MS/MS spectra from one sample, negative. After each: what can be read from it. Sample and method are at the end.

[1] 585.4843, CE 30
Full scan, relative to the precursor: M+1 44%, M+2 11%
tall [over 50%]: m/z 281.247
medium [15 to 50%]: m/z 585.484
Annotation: [M+Na-2H]- of C36H68O4; probably FAHFA 36:1, CCCCCCCCC=CCCCCCCCC(=O)OC(CCCCCCCCC)CCCCCCCC(=O)O or a near isomer. This ion alone may not settle the call. RT = 2.5 min.
Peak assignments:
- 281.247 C18H33O2-
- 585.484 precursor

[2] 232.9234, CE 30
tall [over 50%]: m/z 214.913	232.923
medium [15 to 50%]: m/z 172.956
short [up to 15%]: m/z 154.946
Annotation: Reads as inorganic or metal-containing ion. RT = 2.6 min

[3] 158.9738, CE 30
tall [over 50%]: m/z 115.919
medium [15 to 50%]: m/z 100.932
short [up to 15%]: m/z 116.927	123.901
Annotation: Reads as inorganic or metal-containing ion. RT = 2.6 min

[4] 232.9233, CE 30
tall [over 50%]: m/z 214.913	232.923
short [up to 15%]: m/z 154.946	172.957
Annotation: Reads as inorganic or metal-containing ion. RT = 2.7 min

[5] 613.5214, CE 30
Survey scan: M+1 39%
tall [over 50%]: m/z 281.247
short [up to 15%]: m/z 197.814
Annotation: Ion formula probably C37H71O6-. RT = 2.6 min

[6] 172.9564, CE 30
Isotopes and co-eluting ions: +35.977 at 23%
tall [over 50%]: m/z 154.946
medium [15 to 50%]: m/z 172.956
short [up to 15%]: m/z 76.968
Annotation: Ion formula probably C7H3Cl2O-. Possibly formed in the source. RT = 2.7 min

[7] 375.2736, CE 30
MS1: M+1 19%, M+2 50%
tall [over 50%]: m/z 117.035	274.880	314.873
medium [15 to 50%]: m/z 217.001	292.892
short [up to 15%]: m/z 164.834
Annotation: Ion formula probably C20H39O6-. This scan alone may not settle the call. Some main peaks are unassigned, so the spectrum may be mixed. RT = 2.7 min

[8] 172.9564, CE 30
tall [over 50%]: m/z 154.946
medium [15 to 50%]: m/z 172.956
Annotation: Ion formula probably C7H3Cl2O-. Possibly formed in the source. RT = 2.7 min

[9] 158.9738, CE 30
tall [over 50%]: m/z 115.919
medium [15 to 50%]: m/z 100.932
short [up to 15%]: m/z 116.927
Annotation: Reads as inorganic or metal-containing ion. RT = 2.7 min

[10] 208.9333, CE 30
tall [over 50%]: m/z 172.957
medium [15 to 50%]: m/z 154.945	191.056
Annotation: The ion is C7H4Cl3O-. This scan alone may not settle the call. RT = 2.6 min

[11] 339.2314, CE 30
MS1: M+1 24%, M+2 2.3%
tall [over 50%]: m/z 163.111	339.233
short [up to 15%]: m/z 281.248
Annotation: Tentatively 2,2`-Methylenebis(6-tert-butyl-p-cresol), Cc1cc(Cc2cc(C)cc(C(C)(C)C)c2O)c(O)c(C(C)(C)C)c1 (C23H32O2, [M-H]-). RT = 2.6 min.
Possible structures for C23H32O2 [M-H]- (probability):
- 0.51 2,2`-Methylenebis(6-tert-butyl-p-cresol), Cc1cc(Cc2cc(C)cc(C(C)(C)C)c2O)c(O)c(C(C)(C)C)c1
- 0.03 Cc1cc(O)c(C(C)(C)C)cc1Cc1cc(C(C)(C)C)c(O)cc1C
- 0.46 other
Peak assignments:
- 163.111 C11H15O-
- 339.233 precursor

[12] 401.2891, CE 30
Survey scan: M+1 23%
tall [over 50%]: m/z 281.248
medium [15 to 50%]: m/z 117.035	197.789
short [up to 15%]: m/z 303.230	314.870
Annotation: The ion is C22H41O6-. RT = 2.7 min.
Peak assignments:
- 117.035 C8H5O-
- 281.248 C18H33O2-

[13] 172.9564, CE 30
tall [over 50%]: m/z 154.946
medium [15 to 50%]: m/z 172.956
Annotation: Ion formula probably C7H3Cl2O-. Possibly formed in the source. RT = 2.7 min

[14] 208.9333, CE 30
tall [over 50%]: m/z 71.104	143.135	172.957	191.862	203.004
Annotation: Ion formula probably C7H4Cl3O-. This scan alone may not settle the call. Some main peaks are unassigned, so the spectrum may be mixed. RT = 2.8 min

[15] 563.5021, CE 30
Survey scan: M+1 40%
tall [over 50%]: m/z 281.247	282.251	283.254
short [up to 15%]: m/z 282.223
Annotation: The ion is C36H67O4-. Some main peaks are unassigned, so the spectrum may be mixed. RT = 2.6 min

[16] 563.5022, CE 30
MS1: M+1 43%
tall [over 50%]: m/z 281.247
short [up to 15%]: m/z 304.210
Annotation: Ion formula probably C36H67O4-. RT = 2.6 min.
Peak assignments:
- 281.247 C18H33O2-

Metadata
MS platform: Thermo Q Exactive Plus Orbitrap
Sample: method: CSH, negative mode; run type: pooled QC; material: Jejunum
Study: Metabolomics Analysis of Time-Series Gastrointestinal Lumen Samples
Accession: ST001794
